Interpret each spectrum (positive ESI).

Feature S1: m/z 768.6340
peak(60.0815, 0.08) C3H10N+
peak(73.0288, 0.06) C3H5O2+
peak(74.0969, 0.08) C4H12N+
peak(86.0968, 0.06) C5H12N+
peak(104.1072, 1.00) C5H14NO+
peak(132.1017, 0.22) C6H14NO2+
peak(178.1071, 0.05) C7H16NO4+
peak(218.8831, 0.30)
peak(768.6345, 0.52) C45H86NO8+ (precursor)
Assignment: Tentative composition C45H86NO8+. Elutes at 7.4 min.

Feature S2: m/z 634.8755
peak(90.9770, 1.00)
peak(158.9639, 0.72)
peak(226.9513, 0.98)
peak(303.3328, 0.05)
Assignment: Reads as inorganic or metal-containing ion. Estimated probability 0.80. Elutes at 7.4 min.

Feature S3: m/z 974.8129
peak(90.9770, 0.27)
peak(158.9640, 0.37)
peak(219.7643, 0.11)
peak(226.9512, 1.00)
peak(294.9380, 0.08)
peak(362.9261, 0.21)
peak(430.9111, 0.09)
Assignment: Reads as salt cluster ion (C14H10O24F6Na13+). Estimated probability 0.88. Elutes at 7.4 min.

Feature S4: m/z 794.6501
peak(60.0815, 0.10) C3H10N+
peak(73.0289, 0.05) C3H5O2+
peak(86.0966, 0.06) C5H12N+
peak(104.1072, 1.00) C5H14NO+
peak(132.1019, 0.21) C6H14NO2+
peak(221.0576, 0.04)
peak(794.6483, 0.40) C47H88NO8+ (precursor)
Assignment: Tentative composition C47H88NO8+. Estimated probability 0.67. Elutes at 7.4 min.

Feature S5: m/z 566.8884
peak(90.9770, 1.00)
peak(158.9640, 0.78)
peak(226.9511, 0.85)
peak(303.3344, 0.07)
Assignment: Reads as inorganic or metal-containing ion. Estimated probability 0.80. Elutes at 7.4 min.

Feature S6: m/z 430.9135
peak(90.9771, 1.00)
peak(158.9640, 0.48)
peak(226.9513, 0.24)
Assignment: Reads as salt cluster ion (C6H6O12Na7+). Estimated probability 0.84. Elutes at 7.3 min.

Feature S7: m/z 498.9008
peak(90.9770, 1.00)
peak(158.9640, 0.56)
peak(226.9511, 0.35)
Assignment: Reads as salt cluster ion (C7H3O10F6Na6+). Estimated probability 0.96. Elutes at 7.3 min.

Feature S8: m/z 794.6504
peak(60.0815, 0.07) C3H10N+
peak(73.0288, 0.06) C3H5O2+
peak(86.0970, 0.06) C5H12N+
peak(104.1072, 1.00) C5H14NO+
peak(132.1018, 0.19) C6H14NO2+
peak(178.1081, 0.04) C7H16NO4+
peak(220.1364, 0.10)
peak(794.6501, 0.46) C47H88NO8+ (precursor)
Assignment: Tentative composition C47H88NO8+. Estimated probability 0.67. Elutes at 7.3 min.

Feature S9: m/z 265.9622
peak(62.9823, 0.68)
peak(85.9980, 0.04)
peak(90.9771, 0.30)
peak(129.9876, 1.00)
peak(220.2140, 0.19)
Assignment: Reads as inorganic or metal-containing ion. Estimated probability 0.80. Elutes at 7.4 min.

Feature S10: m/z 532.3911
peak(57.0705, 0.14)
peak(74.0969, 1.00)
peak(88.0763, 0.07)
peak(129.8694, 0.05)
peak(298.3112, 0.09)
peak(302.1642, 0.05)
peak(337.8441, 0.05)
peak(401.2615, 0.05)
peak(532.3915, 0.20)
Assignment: Low-mass fragments fit 88.0763 C4H10NO+, 74.0969 C4H12N+. Candidate ion formulas, none certain: C32H55NO3P+ (score 0.18, explains 63%). Elutes at 7.4 min.

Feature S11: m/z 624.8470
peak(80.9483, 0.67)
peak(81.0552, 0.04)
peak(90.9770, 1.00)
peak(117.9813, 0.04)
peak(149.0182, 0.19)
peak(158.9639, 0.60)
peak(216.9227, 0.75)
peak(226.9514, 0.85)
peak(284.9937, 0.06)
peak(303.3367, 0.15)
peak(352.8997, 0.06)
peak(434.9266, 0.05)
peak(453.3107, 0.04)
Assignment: Reads as inorganic or metal-containing ion. Estimated probability 0.80. Elutes at 7.4 min.

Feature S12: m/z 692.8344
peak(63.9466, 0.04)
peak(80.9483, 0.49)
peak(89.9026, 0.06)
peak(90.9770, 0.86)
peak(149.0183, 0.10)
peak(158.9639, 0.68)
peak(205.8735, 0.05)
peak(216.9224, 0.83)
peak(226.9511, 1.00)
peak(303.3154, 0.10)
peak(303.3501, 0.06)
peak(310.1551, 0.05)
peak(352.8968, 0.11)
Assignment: Reads as inorganic or metal-containing ion. Estimated probability 0.80. Elutes at 7.4 min.

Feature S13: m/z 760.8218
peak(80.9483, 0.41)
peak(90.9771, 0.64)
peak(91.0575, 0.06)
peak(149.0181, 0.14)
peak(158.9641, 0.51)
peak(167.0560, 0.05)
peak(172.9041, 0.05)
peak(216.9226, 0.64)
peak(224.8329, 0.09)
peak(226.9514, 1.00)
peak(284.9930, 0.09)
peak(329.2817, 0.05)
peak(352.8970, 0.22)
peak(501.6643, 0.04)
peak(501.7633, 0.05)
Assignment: Reads as salt cluster ion (C10H10O20ClNa12+). Estimated probability 0.74. Elutes at 7.4 min.

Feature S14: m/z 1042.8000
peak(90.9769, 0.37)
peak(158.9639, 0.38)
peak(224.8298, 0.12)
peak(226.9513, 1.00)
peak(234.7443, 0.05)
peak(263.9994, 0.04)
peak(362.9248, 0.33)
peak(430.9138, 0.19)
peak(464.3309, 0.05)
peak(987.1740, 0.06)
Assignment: Reads as salt cluster ion (C15H11O26F6Na14+). Estimated probability 0.90. Elutes at 7.4 min.

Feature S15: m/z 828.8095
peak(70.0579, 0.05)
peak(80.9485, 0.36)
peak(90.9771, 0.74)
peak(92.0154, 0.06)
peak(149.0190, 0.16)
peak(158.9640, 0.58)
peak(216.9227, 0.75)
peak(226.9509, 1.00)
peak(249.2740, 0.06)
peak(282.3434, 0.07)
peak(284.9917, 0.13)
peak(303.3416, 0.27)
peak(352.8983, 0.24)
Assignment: Reads as salt cluster ion (C11H11O22ClNa13+). Estimated probability 0.81. Elutes at 7.3 min.

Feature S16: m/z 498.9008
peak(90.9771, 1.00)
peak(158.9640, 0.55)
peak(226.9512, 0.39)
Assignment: Reads as salt cluster ion (C7H3O10F6Na6+). Estimated probability 0.96. Elutes at 7.4 min.

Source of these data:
Organism or sample type: Bacillus subtilis
Acquired on: Q Exactive HF
Preparation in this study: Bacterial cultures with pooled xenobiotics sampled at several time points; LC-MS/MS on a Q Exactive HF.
Method: Q Exactive HF
Time: time point 1
Title: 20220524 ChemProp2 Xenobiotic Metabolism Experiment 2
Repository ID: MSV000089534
